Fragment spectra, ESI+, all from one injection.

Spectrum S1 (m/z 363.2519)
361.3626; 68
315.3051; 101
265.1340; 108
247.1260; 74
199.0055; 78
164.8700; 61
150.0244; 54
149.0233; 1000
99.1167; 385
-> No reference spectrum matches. Candidate ion formulas, none certain: C22H35O4+ (46% of fragment height). Fragments with one fitting formula: 99.1167 C7H15+. Eluted at 474 s.

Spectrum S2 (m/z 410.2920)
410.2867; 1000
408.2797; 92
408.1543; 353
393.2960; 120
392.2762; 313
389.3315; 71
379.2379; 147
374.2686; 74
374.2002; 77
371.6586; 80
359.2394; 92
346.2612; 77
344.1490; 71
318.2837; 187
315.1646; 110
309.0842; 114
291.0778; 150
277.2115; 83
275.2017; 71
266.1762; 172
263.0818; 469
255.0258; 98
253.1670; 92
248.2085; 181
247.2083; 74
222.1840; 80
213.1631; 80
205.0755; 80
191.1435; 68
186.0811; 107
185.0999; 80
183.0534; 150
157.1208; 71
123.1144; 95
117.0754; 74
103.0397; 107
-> Ion formula probably C23H40NO5+. This scan alone may not settle the call. Eluted at 272 s.

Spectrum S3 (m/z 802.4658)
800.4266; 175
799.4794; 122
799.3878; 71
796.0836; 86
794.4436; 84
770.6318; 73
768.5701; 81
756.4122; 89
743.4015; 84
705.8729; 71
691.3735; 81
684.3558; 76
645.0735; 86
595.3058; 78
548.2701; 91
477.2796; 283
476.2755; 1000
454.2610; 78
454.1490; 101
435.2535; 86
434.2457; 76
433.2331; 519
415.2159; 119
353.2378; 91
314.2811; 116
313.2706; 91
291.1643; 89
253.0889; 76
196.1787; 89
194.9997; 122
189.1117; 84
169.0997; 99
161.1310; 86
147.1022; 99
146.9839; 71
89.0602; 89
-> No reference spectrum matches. Formula: undetermined. Fragments with one fitting formula: 147.1022 C7H15O3+, 89.0602 C4H9O2+. Eluted at 348 s.

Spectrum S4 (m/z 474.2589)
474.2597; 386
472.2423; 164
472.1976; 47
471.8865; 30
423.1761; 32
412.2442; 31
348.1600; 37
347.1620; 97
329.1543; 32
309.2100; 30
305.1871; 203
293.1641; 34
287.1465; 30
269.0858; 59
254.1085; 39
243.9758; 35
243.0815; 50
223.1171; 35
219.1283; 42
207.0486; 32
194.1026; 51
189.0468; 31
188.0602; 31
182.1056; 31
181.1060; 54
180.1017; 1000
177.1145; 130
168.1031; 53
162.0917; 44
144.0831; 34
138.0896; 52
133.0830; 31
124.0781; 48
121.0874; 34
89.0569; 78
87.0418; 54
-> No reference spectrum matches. Candidate ion formulas, none certain: C21H42NNaO7P+ (81% of fragment height). Eluted at 219 s.

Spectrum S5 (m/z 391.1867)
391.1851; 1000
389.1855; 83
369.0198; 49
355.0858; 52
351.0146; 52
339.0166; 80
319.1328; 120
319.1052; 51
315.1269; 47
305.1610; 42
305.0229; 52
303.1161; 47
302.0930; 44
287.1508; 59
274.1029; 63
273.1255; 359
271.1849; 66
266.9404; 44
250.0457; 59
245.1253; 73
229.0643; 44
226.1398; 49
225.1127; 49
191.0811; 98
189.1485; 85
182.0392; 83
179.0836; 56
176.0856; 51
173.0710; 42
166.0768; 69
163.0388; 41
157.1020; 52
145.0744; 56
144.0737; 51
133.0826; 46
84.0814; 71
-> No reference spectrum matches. Formula: undetermined. Fragments with one fitting formula: 84.0814 C5H10N+. Possible markers: 84.0814 (lysine or pipecolate immonium). Eluted at 160 s.

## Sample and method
Sample origin: Homo sapiens
MS platform: maXis
Study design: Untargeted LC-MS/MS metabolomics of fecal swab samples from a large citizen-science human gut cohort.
Clinical group: unhealthy (not otherwise specified)
Material: feces
Extract: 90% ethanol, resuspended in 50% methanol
Dataset: AmericanGut3K dataset
